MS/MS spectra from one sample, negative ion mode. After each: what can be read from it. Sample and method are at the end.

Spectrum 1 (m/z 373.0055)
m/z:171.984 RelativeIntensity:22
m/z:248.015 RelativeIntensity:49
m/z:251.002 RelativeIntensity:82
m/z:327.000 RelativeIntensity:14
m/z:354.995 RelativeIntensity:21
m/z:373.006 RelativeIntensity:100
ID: Losses from the precursor: H2O to 354.995, CH2O2 to 327.000. Formula candidates: C17H10ClN2O4S- (score 0.75, explains 100%). If C17H10ClN2O4S-: peaks explained: 354.995 C17H8ClN2O3S-, 327.000 C16H8ClN2O2S-. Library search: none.

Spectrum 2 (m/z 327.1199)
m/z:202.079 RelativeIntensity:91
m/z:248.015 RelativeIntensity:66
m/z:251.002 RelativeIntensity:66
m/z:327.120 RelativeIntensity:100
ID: Ion formula probably C14H19N2O7-. A better scan would help confirm this.

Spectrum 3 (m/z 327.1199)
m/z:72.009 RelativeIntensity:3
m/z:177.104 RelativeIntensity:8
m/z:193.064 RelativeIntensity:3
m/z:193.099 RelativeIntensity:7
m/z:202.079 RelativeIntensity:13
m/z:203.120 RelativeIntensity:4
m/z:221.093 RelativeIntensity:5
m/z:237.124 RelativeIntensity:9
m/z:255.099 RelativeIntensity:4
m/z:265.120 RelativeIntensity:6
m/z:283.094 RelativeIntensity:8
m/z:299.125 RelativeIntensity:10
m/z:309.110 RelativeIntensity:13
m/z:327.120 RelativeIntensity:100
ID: Ion formula probably C14H19N2O7-. (p = 0.83).
Assigned peaks: 327.120 C14H19N2O7- (precursor) | 309.110 C14H17N2O6- (loss of H2O) | 299.125 C13H19N2O6- (loss of CO) | 283.094 C12H15N2O6- (loss of C2H4O) | 265.120 C13H17N2O4- (loss of CH2O3) | 255.099 C11H15N2O5- (loss of C3H4O2) | 237.124 C12H17N2O3- (loss of C2H2O4) | 221.093 C11H13N2O3- | 203.120 C12H15N2O- | 193.099 C10H13N2O2- | 177.104 C10H13N2O- | 72.009 C2H2NO2-

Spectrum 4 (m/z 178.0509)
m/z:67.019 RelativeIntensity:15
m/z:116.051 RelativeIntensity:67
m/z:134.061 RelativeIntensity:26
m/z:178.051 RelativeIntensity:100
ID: Ion C9H8NO3-, likely [M-H]- of C9H9NO3; structure open. (p = 0.79).
Assigned peaks: 178.051 C9H8NO3- (precursor) | 134.061 C8H8NO- (loss of CO2) | 116.051 C8H6N- (loss of CH2O3) | 67.019 C4H3O-

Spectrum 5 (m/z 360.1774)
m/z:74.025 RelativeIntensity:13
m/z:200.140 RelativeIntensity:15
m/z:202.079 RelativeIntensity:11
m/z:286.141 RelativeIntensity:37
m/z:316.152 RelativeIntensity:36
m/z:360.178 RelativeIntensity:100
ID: Composition C15H26N3O7-; not identified further. A better scan would help confirm this. (p = 0.95).
Assigned peaks: 360.178 C15H26N3O7- (precursor) | 316.152 C13H22N3O6- (loss of C2H4O) | 286.141 C12H20N3O5- (loss of C3H6O2) | 200.140 C9H18N3O2- | 74.025 C2H4NO2-

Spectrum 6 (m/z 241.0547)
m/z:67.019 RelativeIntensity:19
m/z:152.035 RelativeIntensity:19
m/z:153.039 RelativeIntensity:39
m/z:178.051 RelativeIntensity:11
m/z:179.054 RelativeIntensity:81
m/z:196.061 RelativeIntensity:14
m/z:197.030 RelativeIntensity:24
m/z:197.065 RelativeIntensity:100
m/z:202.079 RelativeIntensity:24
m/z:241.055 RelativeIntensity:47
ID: Ion formula probably C10H10NO6-. The selected precursor is its M+1 isotope peak.

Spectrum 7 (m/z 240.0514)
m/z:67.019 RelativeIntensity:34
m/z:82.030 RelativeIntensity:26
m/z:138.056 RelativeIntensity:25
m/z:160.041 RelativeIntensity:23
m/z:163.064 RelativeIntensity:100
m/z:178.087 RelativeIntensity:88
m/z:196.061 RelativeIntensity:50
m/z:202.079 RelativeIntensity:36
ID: Ion C10H10NO6-, likely [M-H]- of C10H11NO6; structure open. (p = 0.74).
Assigned peaks: 196.061 C9H10NO4- (loss of CO2) | 160.041 C9H6NO2- (loss of CH4O4) | 138.056 C7H8NO2- | 82.030 C4H4NO- | 67.019 C4H3O-
Ranked candidates for C10H11NO6 [M-H]-: COc1cc(CC(=O)O)c([N+](=O)[O-])cc1OC: 19% | other: 81%

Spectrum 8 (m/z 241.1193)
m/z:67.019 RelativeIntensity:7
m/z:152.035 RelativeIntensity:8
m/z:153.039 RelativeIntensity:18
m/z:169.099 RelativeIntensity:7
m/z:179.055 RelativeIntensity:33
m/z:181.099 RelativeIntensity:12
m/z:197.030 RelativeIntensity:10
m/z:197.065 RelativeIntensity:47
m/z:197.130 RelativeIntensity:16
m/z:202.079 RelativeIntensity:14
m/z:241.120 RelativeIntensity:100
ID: Ion formula probably C11H17N2O4-.

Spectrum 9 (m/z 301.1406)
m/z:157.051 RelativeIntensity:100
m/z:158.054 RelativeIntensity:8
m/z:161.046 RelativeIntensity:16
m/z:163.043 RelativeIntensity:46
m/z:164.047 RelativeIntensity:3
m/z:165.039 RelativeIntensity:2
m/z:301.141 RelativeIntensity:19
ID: Ion C13H21N2O6-, likely [M-H]- of C13H22N2O6; structure open. A better scan would help confirm this. (p = 0.93).
Assigned peaks: 301.141 C13H21N2O6- (precursor) | 161.046 C6H9O5- | 157.051 C7H9O4-
Ranked candidates for C13H22N2O6 [M-H]-: 2-(6-acetamidohexanoylamino)pentanedioic acid, CC(=O)NCCCCCC(=O)NC(CCC(=O)O)C(=O)O: 14% | CC(=O)NC(CC(C)C)C(=O)NC(CCC(=O)O)C(=O)O (in silico): 4% | other: 82%

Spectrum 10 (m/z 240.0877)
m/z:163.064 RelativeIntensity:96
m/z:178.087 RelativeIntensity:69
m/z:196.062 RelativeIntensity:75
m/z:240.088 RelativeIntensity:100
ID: Ion C11H14NO5-, likely [M-H]- of C11H15NO5; structure open. (p = 0.84).
Assigned peaks: 240.088 C11H14NO5- (precursor) | 196.062 C9H10NO4- (loss of C2H4O) | 178.087 C10H12NO2- (loss of CH2O3) | 163.064 C9H9NO2-•

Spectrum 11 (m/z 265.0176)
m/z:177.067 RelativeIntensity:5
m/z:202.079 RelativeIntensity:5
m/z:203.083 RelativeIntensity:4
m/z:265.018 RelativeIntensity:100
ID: Composition C12H9O5S-; not identified further. A better scan would help confirm this.

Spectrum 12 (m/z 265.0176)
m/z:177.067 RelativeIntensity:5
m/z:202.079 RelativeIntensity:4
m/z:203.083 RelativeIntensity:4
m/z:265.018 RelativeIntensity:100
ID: Composition C12H9O5S-; not identified further. A better scan would help confirm this.

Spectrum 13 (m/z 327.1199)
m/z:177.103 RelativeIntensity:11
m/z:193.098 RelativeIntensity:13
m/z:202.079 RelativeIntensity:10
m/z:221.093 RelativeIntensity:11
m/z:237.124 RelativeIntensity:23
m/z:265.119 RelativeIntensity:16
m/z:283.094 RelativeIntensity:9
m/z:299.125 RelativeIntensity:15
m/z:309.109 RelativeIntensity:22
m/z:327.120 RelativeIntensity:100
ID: Ion formula probably C14H19N2O7-. (p = 0.83).
Assigned peaks: 327.120 C14H19N2O7- (precursor) | 309.109 C14H17N2O6- (loss of H2O) | 299.125 C13H19N2O6- (loss of CO) | 283.094 C12H15N2O6- (loss of C2H4O) | 265.119 C13H17N2O4- (loss of CH2O3) | 237.124 C12H17N2O3- (loss of C2H2O4) | 221.093 C11H13N2O3- | 193.098 C10H13N2O2- | 177.103 C10H13N2O-

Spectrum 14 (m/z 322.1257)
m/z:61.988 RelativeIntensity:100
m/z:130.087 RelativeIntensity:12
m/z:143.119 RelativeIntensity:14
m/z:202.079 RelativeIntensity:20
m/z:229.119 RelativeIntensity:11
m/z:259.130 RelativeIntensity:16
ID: Formula candidates: C11H20N3O8- (score 0.80, explains 85%); C17H18F2NO3- (score 0.19, explains 76%). If C11H20N3O8-: fragments: 229.119 C10H17N2O4-, 143.119 C7H15N2O-, 130.087 C6H12NO2-. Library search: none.

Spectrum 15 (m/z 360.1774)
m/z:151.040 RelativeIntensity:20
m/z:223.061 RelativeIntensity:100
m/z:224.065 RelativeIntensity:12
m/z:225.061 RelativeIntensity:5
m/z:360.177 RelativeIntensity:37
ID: Composition C15H26N3O7-; not identified further. A better scan would help confirm this. Much of the strong signal is not assigned to this ion.

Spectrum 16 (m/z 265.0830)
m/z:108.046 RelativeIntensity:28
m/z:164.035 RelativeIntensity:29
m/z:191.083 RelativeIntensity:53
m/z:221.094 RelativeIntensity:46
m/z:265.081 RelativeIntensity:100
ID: Ion C12H13N2O5-, likely [M-H]- of C12H14N2O5; structure open. (p = 0.82).
Assigned peaks: 265.081 C12H13N2O5- (precursor) | 221.094 C11H13N2O3- (loss of CO2) | 191.083 C10H11N2O2- (loss of C2H2O3) | 164.035 C8H6NO3- | 108.046 C6H6NO-

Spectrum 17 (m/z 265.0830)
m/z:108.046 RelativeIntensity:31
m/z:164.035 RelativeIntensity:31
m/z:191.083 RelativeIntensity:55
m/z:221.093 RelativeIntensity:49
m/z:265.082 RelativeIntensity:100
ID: Ion C12H13N2O5-, likely [M-H]- of C12H14N2O5; structure open. (p = 0.82).
Assigned peaks: 265.082 C12H13N2O5- (precursor) | 221.093 C11H13N2O3- (loss of CO2) | 191.083 C10H11N2O2- (loss of C2H2O3) | 164.035 C8H6NO3- | 108.046 C6H6NO-

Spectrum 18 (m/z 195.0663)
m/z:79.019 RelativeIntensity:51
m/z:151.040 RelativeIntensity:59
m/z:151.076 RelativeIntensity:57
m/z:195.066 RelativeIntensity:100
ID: Tentatively Cantharidin, CC12C(=O)OC(=O)C1(C)C1CCC2O1 (C10H12O4, [M-H]-). (p = 0.64).
Assigned peaks: 195.066 C10H11O4- (precursor) | 151.076 C9H11O2- (loss of CO2) | 151.040 C8H7O3- (loss of C2H4O) | 79.019 C5H3O-
Ranked candidates for C10H12O4 [M-H]-: Cantharidin, CC12C(=O)OC(=O)C1(C)C1CCC2O1: 64% | other: 36%

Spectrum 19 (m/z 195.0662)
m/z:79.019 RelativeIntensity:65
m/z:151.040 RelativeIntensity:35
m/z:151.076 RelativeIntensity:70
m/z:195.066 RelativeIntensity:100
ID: Tentatively Cantharidin, CC12C(=O)OC(=O)C1(C)C1CCC2O1 (C10H12O4, [M-H]-). (p = 0.64).
Assigned peaks: 195.066 C10H11O4- (precursor) | 151.076 C9H11O2- (loss of CO2) | 151.040 C8H7O3- (loss of C2H4O) | 79.019 C5H3O-
Ranked candidates for C10H12O4 [M-H]-: Cantharidin, CC12C(=O)OC(=O)C1(C)C1CCC2O1: 64% | other: 36%

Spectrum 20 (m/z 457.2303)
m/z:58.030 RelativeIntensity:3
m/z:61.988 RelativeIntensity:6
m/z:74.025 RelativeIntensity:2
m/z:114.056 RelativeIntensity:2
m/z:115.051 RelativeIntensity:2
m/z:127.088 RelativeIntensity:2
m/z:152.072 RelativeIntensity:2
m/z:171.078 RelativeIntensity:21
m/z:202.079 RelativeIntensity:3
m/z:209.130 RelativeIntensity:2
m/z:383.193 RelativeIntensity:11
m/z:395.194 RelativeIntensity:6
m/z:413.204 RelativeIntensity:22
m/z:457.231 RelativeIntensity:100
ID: Ion formula probably C20H33N4O8-. (p = 0.51).
Assigned peaks: 457.231 C20H33N4O8- (precursor) | 413.204 C18H29N4O7- (loss of C2H4O) | 395.194 C18H27N4O6- (loss of C2H6O2) | 383.193 C17H27N4O6- (loss of C3H6O2) | 209.130 C11H17N2O2- | 171.078 C7H11N2O3- | 152.072 C8H10NO2- | 127.088 C6H11N2O- | 115.051 C4H7N2O2- | 114.056 C5H8NO2- | 74.025 C2H4NO2- | 58.030 C2H4NO-

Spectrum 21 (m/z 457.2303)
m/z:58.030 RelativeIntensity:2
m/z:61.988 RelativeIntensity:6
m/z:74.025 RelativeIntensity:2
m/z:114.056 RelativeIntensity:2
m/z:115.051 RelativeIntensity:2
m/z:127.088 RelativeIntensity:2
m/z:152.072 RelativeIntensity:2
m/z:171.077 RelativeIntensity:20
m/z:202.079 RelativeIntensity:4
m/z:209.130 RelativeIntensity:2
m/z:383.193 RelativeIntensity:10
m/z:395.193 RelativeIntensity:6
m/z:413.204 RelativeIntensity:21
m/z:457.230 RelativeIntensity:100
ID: Ion formula probably C20H33N4O8-. (p = 0.51).
Assigned peaks: 457.230 C20H33N4O8- (precursor) | 413.204 C18H29N4O7- (loss of C2H4O) | 395.193 C18H27N4O6- (loss of C2H6O2) | 383.193 C17H27N4O6- (loss of C3H6O2) | 209.130 C11H17N2O2- | 171.077 C7H11N2O3- | 152.072 C8H10NO2- | 127.088 C6H11N2O- | 115.051 C4H7N2O2- | 114.056 C5H8NO2- | 74.025 C2H4NO2- | 58.030 C2H4NO-

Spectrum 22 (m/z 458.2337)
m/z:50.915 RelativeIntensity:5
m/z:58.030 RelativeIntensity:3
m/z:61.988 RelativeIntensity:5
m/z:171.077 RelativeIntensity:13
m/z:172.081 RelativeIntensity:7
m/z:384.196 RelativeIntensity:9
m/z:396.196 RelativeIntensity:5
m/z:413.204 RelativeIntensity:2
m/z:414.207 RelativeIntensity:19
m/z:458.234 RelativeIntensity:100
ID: Ion formula probably C29H32NO4-. Likely class: Benzene and substituted derivatives. (p = 0.75).
Assigned peaks: 458.234 C29H32NO4- (precursor) | 414.207 C27H28NO3- (loss of C2H4O) | 396.196 C27H26NO2- (loss of C2H6O2) | 384.196 C26H26NO2- (loss of C3H6O2) | 58.030 C2H4NO-

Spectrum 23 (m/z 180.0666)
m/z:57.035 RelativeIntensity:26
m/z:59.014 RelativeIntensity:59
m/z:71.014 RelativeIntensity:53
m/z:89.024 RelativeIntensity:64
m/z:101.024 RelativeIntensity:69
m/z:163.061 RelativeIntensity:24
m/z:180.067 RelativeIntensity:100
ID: Composition C9H10NO3-; not identified further. A better scan would help confirm this. (p = 0.97).
Assigned peaks: 180.067 C9H10NO3- (precursor) | 101.024 C4H5O3- (loss of C5H5N) | 89.024 C3H5O3- (loss of C6H5N) | 71.014 C3H3O2- | 59.014 C2H3O2- | 57.035 C3H5O-

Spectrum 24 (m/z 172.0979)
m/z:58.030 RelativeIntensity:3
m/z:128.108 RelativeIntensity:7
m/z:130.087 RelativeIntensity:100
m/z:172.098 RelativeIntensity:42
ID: [M-H]- of C8H15NO3; a weak lead is N-acetyl-l-leucine, CC(=O)NC(CC(C)C)C(=O)O or something close to it. (p = 0.52).
Assigned peaks: 172.098 C8H14NO3- (precursor) | 130.087 C6H12NO2- (loss of C2H2O) | 128.108 C7H14NO- (loss of CO2)
Ranked candidates for C8H15NO3 [M-H]-: N-acetyl-l-leucine, CC(=O)NC(CC(C)C)C(=O)O: 52% | N-Acetyl-allo-isoleucine, CCC(C)C(NC(C)=O)C(=O)O: 19% | other: 29%

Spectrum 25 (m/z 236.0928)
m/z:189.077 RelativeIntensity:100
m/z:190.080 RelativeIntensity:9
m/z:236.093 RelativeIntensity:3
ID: Composition C12H14NO4-; not identified further. A better scan would help confirm this. Much of the strong signal is not assigned to this ion.

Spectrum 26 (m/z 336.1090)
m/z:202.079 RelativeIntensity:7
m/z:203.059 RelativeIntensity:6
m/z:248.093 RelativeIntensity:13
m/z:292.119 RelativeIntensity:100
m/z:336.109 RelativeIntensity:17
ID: Ion C16H18NO7-, likely [M-H]- of C16H19NO7; structure open. (p = 0.78).
Assigned peaks: 336.109 C16H18NO7- (precursor) | 292.119 C15H18NO5- (loss of CO2) | 248.093 C13H14NO4- (loss of C3H4O3)

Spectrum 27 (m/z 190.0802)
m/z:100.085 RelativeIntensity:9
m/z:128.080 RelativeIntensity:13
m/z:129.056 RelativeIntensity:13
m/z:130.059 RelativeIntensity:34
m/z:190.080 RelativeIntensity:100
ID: Composition C8H13O5-; not identified further. The selected precursor is its M+1 isotope peak.

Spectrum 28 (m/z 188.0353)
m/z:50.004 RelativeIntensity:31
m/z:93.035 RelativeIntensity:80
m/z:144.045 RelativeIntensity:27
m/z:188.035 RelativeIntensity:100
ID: Ion C10H6NO3-, likely [M-H]- of C10H7NO3; structure open.

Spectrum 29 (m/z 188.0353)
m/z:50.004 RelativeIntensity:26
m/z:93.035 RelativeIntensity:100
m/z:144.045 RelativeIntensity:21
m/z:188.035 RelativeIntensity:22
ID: Ion C10H6NO3-, likely [M-H]- of C10H7NO3; structure open.
